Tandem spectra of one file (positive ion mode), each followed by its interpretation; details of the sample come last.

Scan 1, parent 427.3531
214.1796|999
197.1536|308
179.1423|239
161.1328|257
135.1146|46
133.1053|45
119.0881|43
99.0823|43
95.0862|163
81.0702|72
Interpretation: Best ion formula, uncertain: C24H47N2O4+. RT = 4.6 min.
Fragment ions: 214.1796: C12H24NO2+; 197.1536: C12H21O2+; 179.1423: C12H19O+; 161.1328: C12H17+; 95.0862: C7H11+; 81.0702: C6H9+

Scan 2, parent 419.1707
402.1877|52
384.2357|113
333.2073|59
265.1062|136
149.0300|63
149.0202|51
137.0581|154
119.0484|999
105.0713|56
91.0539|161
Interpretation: Best ion formula, uncertain: C22H27O8+. RT = 4.9 min.
Fragment ions: 265.1062: C14H17O5+ (loss of C8H10O3); 137.0581: C8H9O2+; 119.0484: C8H7O+; 105.0713: C8H9+; 91.0539: C7H7+

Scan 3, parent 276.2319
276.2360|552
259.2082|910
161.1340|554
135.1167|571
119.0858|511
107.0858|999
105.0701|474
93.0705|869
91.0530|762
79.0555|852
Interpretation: Formula candidates: C18H30NO+ 0.90. Top candidate: [M+H]+ of C18H29NO. If C18H30NO+: peaks explained: 259.2082 C18H27O+, 161.1340 C12H17+, 135.1167 C10H15+, 119.0858 C9H11+, 107.0858 C8H11+, 105.0701 C8H9+, 93.0705 C7H9+, 91.0530 C7H7+, 79.0555 C6H7+. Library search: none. RT = 4.6 min

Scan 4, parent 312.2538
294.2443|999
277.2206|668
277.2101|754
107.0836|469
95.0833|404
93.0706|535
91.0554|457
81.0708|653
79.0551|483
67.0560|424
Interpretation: Best ion formula, uncertain: C18H34NO3+. RT = 4.9 min.
Fragment ions: 294.2443: C18H32NO2+ (loss of H2O); 93.0706: C7H9+; 91.0554: C7H7+; 81.0708: C6H9+; 79.0551: C6H7+; 67.0560: C5H7+

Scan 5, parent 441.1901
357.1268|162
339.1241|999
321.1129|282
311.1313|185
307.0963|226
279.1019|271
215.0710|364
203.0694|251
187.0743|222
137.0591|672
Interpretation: Ion C25H29O7+, likely [M+H]+ of C25H28O7; structure open. RT = 4.9 min.
Fragment ions: 339.1241: C20H19O5+ (loss of C5H10O2); 321.1129: C20H17O4+ (loss of C5H12O3); 307.0963: C19H15O4+ (loss of C6H14O3); 279.1019: C18H15O3+ (loss of C7H14O4); 215.0710: C13H11O3+; 203.0694: C12H11O3+; 187.0743: C12H11O2+; 137.0591: C8H9O2+
Ranked candidates for C25H28O7 [M+H]+: COc1cc(C2Oc3c(OC)cc(C=CC=O)cc3C2COC(=O)CC(C)C)ccc1O, p=44%; CCOCOc1ccc(C=CC(=O)C=Cc2ccc(OCC3CO3)c(OC)c2)cc1OC, p=3%; not listed, p=53%

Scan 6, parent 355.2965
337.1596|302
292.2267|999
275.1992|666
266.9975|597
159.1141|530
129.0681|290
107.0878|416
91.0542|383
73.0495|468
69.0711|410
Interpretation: By mass alone: 69.0711 C5H9+. No confident formula. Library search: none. RT = 4.7 min

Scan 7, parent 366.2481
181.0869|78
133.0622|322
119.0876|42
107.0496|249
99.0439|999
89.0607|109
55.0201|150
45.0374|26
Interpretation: [M+NH4]+ of C17H32O7; best candidate, uncertain: C=CC(=O)OCCOCCOCCOCCOCCOCCCC. RT = 4.9 min.
Fragment ions: 181.0869: C10H13O3+ (loss of C7H23NO4); 107.0496: C7H7O+; 99.0439: C5H7O2+; 89.0607: C4H9O2+
Ranked candidates for C17H32O7 [M+NH4]+: C=CC(=O)OCCOCCOCCOCCOCCOCCCC, p=61%; not listed, p=39%

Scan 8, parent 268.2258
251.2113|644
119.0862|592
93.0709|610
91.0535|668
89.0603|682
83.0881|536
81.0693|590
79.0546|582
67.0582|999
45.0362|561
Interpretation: Best ion formula, uncertain: C16H30NO2+. RT = 4.7 min.
Fragment ions: 119.0862: C9H11+ (loss of C7H19NO2); 93.0709: C7H9+ (loss of C9H21NO2); 91.0535: C7H7+ (loss of C9H23NO2); 81.0693: C6H9+ (loss of C10H21NO2); 79.0546: C6H7+ (loss of C10H23NO2)

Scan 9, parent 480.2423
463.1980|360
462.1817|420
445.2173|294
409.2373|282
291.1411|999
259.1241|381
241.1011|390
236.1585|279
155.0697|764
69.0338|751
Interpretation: Ion formula C21H38NO11+; adduct and structure open. Likely class: Carboxylic acids and derivatives. A better scan would help confirm this. RT = 4.7 min.
Fragment ions: 291.1411: C13H23O7+ (loss of C8H15NO4); 241.1011: C19H13+; 155.0697: C8H11O3+; 69.0338: C4H5O+

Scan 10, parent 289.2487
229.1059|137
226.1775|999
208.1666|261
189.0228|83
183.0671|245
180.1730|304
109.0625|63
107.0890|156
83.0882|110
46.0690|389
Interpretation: Ion formula C15H33N2O3+; adduct and structure open. A better scan would help confirm this. Some main peaks are unassigned, so the spectrum may be mixed. RT = 4.9 min

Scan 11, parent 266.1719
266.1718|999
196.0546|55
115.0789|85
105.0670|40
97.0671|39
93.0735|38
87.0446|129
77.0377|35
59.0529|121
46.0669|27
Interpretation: Ion formula C13H25NNaO3+; adduct and structure open. Another ion of the same compound would help confirm this. RT = 4.9 min

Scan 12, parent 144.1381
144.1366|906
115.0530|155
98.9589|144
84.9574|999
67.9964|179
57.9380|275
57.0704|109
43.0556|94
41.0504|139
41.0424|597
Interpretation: Ion formula C8H18NO+; adduct and structure open. Some main peaks are unassigned, so the spectrum may be mixed. RT = 4.8 min

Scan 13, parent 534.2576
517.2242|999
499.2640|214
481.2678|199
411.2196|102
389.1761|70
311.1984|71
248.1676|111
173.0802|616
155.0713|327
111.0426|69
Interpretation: Ion C24H40NO12+, likely [M+NH4]+ of C24H36O12; structure open. A better scan would help confirm this. RT = 4.8 min.
Fragment ions: 517.2242: C24H37O12+ (loss of NH3); 411.2196: C18H35O10+ (loss of C6H5NO2); 311.1984: C21H27O2+; 173.0802: C8H13O4+; 155.0713: C8H11O3+; 111.0426: C6H7O2+
Ranked candidates for C24H36O12 [M+NH4]+: O=C1CCCCC(=O)OCCOC(=O)CCCCC(=O)OCCOC(=O)CCCCC(=O)OCCO1 (in silico), p=18%; not listed, p=82%

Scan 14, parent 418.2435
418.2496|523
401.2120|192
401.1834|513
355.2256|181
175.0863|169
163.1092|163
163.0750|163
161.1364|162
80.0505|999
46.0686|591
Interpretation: By mass alone: 80.0505 C5H6N+. No confident formula. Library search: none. RT = 4.8 min

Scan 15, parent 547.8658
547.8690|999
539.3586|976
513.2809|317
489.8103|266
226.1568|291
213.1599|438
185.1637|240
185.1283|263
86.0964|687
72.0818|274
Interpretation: By mass alone: 86.0964 C5H12N+, 72.0818 C4H10N+. No confident formula. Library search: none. RT = 4.7 min

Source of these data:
Source given for the study: unidentified soil organisms
MS platform: TripleTOF 5600
Sample: material: soil; method: positive mode, TripleTOF 5600
Title: Nitrogen deposition soil samples
Repository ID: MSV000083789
